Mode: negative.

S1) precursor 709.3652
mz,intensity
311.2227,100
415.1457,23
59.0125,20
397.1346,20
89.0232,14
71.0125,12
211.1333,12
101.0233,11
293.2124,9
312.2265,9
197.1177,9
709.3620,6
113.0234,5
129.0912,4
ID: Ion formula probably C33H57O16-. CE 27.5.
Assigned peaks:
  709.3620 C33H57O16- precursor
  415.1457 C15H27O13-
  311.2227 C18H31O4-
  293.2124 C18H29O3-

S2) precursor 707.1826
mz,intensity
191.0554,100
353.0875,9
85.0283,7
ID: Ion formula probably C32H35O18-. This spectrum alone may not be enough to confirm it. CE 27.5.

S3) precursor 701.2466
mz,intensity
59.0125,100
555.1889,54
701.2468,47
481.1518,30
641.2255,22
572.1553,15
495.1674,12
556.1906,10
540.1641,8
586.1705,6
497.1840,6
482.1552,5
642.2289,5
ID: Precursor loses C2H4O2 to 641.2255, C6H10O4 to 555.1889. Formula candidates: C34H39F2N4O8S- 0.89. The first would be C34H40F2N4O8S as [M-H]-. If C34H39F2N4O8S-: fragment formulas: 641.2255 C32H35F2N4O6S-, 572.1553 C32H27FNO6S-. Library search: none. CE 27.5.

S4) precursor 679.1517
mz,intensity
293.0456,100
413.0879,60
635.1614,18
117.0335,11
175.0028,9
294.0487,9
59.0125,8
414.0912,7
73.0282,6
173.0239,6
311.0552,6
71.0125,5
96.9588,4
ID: Likely formula C30H32O18 ([M-H]-, ion C30H31O18-). Likely class: Flavonoids. CE 27.5.
Assigned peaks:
  635.1614 C29H31O16- loss of CO2
  413.0879 C21H17O9-
  293.0456 C17H9O5-
Candidates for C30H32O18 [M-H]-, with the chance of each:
  O=C(O)CC(=O)OCC1OC(c2c(O)cc(O)c3c(=O)cc(-c4ccc(O)cc4)oc23)C(OC2OC(CO)C(O)C(O)C2O)C(O)C1O: 0.14
  not listed: 0.86

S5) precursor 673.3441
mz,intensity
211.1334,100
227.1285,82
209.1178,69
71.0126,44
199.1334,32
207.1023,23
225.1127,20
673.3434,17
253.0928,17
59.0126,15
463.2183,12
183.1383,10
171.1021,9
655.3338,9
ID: A weak lead: MGDG 24:4;O4, C33H54O14, [M-H]-. CE 27.5.
Assigned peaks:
  673.3434 C33H53O14- precursor
  655.3338 C33H51O13- loss of H2O
  463.2183 C21H35O11-
  253.0928 C9H17O8-
  227.1285 C12H19O4-
  225.1127 C12H17O4-
  211.1334 C12H19O3-
  209.1178 C12H17O3-
  207.1023 C12H15O3-
  199.1334 C11H19O3-
  171.1021 C9H15O3-

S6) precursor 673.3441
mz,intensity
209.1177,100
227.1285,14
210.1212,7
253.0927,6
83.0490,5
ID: Ion formula probably C33H53O14-. CE 27.5.

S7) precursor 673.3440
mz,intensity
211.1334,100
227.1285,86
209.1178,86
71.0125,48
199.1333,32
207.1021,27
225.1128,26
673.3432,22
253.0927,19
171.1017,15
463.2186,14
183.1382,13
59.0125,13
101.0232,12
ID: A weak lead: MGDG 24:4;O4, C33H54O14, [M-H]-. CE 27.5.
Assigned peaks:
  673.3432 C33H53O14- precursor
  463.2186 C21H35O11-
  253.0927 C9H17O8-
  227.1285 C12H19O4-
  225.1128 C12H17O4-
  211.1334 C12H19O3-
  209.1178 C12H17O3-
  207.1021 C12H15O3-

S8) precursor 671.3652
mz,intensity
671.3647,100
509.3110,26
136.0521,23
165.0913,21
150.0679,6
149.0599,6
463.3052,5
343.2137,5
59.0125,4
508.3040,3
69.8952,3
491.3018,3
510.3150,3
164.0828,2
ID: Precursor loses C6H12O6 to 491.3018. Small ions: 164.0828 C8H10N3O-. No confident formula. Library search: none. CE 27.5.

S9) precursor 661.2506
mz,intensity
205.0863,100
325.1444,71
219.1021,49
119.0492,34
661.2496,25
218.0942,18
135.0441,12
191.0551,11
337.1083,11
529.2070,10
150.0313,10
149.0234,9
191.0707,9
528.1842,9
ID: Small ions: 150.0313 C6H4N3O2-. Formula candidates: C27H42N4O13P- 0.09. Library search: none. CE 27.5.

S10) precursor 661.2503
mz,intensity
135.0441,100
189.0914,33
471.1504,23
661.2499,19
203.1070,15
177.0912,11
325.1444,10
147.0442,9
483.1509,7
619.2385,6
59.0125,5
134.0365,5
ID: Formula candidates: C27H42N4O13P- 0.12. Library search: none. CE 27.5.

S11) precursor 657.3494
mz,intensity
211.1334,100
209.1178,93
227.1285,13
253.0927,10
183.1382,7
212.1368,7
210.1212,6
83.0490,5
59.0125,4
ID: Likely formula C33H54O13 ([M-H]-, ion C33H53O13-). CE 27.5.
Assigned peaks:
  253.0927 C9H17O8-
  227.1285 C12H19O4-
  211.1334 C12H19O3-
  209.1178 C12H17O3-

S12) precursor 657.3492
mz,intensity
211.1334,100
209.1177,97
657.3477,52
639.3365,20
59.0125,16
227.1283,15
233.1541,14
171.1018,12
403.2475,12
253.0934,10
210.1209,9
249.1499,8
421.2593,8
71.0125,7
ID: Likely formula C33H54O13 ([M-H]-, ion C33H53O13-). CE 27.5.

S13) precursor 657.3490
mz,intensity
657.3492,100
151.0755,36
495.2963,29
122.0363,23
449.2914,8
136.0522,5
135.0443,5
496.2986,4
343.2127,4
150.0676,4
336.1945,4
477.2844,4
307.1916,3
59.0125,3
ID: Precursor loses C6H10O5 to 495.2963. Small ions: 122.0363 C5H4N3O-. No confident formula. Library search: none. CE 27.5.

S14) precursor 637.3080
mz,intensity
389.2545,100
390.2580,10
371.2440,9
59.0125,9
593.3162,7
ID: Likely formula C29H50O15 ([M-H]-, ion C29H49O15-). CE 27.5.
Assigned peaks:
  389.2545 C20H37O7-
  371.2440 C20H35O6-

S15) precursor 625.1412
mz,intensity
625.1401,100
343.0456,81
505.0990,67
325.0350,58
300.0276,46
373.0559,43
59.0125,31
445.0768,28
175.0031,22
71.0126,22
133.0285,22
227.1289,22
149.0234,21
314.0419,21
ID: Likely formula C27H30O17 ([M-H]-, ion C27H29O17-). CE 27.5.

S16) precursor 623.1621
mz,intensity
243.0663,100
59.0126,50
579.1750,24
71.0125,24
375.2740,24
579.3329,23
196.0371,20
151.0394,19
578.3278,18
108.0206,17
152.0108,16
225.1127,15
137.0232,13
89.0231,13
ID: Small ions: 108.0206 C4H2N3O-. No confident formula. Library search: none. CE 27.5.

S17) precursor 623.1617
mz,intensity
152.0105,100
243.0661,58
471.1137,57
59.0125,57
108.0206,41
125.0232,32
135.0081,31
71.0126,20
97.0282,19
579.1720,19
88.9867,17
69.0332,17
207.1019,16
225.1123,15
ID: Precursor loses CO2 to 579.1720. Small ions: 108.0206 C4H2N3O-. No confident formula. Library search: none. CE 27.5.

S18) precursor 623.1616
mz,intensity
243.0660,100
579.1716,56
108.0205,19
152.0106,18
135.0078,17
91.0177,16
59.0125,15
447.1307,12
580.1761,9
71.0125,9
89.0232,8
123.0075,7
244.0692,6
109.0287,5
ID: Precursor loses C6H8O6 to 447.1307. Small ions: 108.0205 C4H2N3O-. No confident formula. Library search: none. CE 27.5.

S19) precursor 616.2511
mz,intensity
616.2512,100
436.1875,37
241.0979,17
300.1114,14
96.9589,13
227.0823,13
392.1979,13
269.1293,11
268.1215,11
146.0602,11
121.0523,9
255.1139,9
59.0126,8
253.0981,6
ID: Precursor loses C6H12O6 to 436.1875. Small ions: 121.0523 C5H5N4-. No confident formula. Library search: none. CE 27.5.

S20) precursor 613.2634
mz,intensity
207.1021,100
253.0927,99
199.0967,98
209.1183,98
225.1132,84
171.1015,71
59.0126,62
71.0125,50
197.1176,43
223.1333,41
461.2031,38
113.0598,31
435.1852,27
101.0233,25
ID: Formula candidates: C27H42N4O10P- 0.13. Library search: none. CE 27.5.

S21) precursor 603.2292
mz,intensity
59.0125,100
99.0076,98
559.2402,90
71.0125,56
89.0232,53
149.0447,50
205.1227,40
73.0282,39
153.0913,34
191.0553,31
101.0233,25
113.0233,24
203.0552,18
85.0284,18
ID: Precursor loses CO2 to 559.2402. No confident formula. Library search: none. CE 27.5.

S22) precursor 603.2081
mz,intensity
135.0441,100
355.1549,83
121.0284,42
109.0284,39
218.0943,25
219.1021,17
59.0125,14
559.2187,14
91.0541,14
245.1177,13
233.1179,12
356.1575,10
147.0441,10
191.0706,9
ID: Likely formula C30H36O13 ([M-H]-, ion C30H35O13-). CE 27.5.

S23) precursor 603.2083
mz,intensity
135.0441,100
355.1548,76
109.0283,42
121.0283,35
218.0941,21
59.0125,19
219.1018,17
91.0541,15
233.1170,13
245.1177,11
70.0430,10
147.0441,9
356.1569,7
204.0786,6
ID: Likely formula C30H36O13 ([M-H]-, ion C30H35O13-). CE 27.5.

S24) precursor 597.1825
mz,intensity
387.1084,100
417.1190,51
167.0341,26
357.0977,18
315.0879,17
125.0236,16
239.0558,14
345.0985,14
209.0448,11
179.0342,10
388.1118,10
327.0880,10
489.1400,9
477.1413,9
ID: [M-H]- of C27H34O15; best candidate, uncertain: Phloretin + C-Hex, C-Hex, O=C(CCc1ccc(O)cc1)c1c(O)c(C2OC(CO)C(O)C(O)C2O)c(O)c(C2OC(CO)C(O)C(O)C2O)c1O. CE 27.5.
Assigned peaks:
  489.1400 C24H25O11- loss of C3H8O4
  477.1413 C23H25O11- loss of C4H8O4
  417.1190 C21H21O9- loss of C6H12O6
  387.1084 C20H19O8-
  357.0977 C19H17O7-
  345.0985 C18H17O7-
  327.0880 C18H15O6-
  315.0879 C17H15O6-
  239.0558 C11H11O6-
Candidates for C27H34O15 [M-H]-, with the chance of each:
  Phloretin + C-Hex, C-Hex, O=C(CCc1ccc(O)cc1)c1c(O)c(C2OC(CO)C(O)C(O)C2O)c(O)c(C2OC(CO)C(O)C(O)C2O)c1O: 0.53
  not listed: 0.47

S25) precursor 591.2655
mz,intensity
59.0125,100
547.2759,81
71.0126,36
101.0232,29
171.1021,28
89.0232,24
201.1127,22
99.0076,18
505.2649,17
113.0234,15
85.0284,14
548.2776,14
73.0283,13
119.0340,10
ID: Ion formula probably C27H43O14-. This spectrum alone may not be enough to confirm it. CE 27.5.

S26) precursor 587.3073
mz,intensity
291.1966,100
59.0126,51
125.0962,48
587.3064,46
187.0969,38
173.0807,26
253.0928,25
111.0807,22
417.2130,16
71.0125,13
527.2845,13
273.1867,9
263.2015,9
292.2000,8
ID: Ion formula probably C29H47O12-. This spectrum alone may not be enough to confirm it. CE 27.5.

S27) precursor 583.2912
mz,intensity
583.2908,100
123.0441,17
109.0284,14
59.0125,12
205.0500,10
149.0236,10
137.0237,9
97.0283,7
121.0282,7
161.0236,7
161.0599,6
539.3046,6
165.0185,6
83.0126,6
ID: No confident formula. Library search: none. CE 27.5.

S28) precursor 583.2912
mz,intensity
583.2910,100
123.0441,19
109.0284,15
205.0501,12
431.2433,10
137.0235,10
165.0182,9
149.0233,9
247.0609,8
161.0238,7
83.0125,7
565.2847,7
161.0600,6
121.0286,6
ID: No confident formula. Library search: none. CE 27.5.

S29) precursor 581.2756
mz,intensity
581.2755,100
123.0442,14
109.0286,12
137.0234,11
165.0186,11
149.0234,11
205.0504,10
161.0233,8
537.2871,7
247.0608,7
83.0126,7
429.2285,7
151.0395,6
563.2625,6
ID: Precursor loses CO2 to 537.2871. No confident formula. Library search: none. CE 27.5.

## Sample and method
Species named by the depositors: Artocarpus heterophyllus
Instrument: Q Exactive
Study: Reference metabolome of Artocarpus heterophyllus, several tissues, redundant spectra removed
